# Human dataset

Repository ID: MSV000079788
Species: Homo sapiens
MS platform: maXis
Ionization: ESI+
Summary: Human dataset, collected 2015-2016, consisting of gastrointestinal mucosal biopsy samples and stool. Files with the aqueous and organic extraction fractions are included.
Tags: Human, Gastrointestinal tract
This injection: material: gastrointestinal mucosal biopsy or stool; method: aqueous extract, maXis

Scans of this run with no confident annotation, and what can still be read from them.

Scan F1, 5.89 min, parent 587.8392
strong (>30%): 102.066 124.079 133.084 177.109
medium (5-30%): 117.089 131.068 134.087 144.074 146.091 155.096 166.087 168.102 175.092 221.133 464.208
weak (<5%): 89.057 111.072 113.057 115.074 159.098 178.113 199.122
Fragments with one fitting formula: 166.087 C9H12NO2+, 146.091 C5H12N3O2+, 102.066 C3H8N3O+.

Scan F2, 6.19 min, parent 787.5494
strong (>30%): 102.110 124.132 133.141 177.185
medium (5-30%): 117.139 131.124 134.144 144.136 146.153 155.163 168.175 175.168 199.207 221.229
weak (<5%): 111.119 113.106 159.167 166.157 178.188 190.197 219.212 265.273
Fragments with one fitting formula: 168.175 C11H22N+, 146.153 C8H20NO+.

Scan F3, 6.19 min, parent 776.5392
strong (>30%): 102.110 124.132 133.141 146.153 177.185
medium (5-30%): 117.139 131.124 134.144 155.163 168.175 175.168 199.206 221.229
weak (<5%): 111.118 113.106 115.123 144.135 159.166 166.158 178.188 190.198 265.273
Fragments with one fitting formula: 146.153 C8H20NO+, 117.139 C6H17N2+.

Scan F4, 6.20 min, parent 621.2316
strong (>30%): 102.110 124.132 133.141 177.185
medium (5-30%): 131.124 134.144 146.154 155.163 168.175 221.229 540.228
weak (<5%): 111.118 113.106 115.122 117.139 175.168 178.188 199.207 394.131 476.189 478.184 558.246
Fragments with one fitting formula: 168.175 C11H22N+, 146.154 C8H20NO+.

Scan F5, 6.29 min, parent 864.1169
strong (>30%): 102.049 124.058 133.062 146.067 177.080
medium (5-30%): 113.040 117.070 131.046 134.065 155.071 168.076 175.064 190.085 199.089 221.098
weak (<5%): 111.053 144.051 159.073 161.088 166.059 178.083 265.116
Fragments with one fitting formula: 155.071 C8H11O3+, 117.070 C9H9+.

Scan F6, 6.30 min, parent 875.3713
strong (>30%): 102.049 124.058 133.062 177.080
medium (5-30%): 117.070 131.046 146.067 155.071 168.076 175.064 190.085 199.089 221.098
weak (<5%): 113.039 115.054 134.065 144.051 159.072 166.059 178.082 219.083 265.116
Fragments with one fitting formula: 168.076 C7H10N3O2+, 117.070 C9H9+.

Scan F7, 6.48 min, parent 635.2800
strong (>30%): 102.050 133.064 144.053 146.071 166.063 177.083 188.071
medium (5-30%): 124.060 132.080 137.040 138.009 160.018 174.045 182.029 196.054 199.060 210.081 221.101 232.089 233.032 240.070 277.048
Fragments with one fitting formula: 146.071 C8H8N3+, 132.080 C9H10N+.

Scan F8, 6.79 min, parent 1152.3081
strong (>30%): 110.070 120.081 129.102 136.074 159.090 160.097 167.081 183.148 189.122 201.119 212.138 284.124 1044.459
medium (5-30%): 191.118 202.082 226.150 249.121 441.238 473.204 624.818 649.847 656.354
Fragments with one fitting formula: 160.097 C7H14NO3+, 120.081 C8H10N+.

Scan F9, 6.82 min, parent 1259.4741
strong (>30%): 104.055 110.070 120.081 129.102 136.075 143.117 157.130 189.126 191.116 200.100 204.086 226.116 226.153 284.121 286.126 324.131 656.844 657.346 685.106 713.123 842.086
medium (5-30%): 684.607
Fragments with one fitting formula: 129.102 C6H13N2O+, 120.081 C8H10N+, 110.070 C5H8N3+.

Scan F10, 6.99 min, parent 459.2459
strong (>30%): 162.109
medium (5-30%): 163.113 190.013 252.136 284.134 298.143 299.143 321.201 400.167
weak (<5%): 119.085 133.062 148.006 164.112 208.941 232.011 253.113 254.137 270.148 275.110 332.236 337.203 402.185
Tentative composition C21H41NaO7P+. This ion alone may not settle the call. Some main peaks are unassigned, so the spectrum may be mixed.

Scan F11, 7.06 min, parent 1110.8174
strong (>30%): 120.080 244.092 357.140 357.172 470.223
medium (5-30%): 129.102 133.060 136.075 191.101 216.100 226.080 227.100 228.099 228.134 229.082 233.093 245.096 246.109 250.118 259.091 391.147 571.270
Fragments with one fitting formula: 129.102 C6H13N2O+, 120.080 C8H10N+.

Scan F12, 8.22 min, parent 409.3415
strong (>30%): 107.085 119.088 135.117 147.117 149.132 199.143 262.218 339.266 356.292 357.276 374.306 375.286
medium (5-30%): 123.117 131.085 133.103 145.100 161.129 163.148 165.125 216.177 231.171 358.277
Precursor loses H2O + NH3 to 374.306. Fragments with one fitting formula: 163.148 C12H19+, 149.132 C11H17+, 147.117 C11H15+, 145.100 C11H13+, 135.117 C10H15+, 131.085 C10H11+, 123.117 C9H15+, 107.085 C8H11+.

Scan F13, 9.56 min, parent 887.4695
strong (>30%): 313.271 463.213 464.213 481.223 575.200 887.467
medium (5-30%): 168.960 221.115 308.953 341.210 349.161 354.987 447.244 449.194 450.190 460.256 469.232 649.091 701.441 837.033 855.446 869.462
Precursor loses H2O to 869.462, CH4O to 855.446.

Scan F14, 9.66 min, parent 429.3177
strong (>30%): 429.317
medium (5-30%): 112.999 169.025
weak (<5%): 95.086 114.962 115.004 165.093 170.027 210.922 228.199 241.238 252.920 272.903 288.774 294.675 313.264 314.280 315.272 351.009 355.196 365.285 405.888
No annotation.

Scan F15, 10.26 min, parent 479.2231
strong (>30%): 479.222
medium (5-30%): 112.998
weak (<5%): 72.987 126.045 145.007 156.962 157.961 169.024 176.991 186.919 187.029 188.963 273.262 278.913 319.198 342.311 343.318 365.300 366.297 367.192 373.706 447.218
Unassigned.

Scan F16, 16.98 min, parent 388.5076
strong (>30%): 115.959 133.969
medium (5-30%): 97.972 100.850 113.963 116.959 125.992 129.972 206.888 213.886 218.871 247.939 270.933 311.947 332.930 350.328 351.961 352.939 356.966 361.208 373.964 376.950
Reads as inorganic or metal-containing ion.
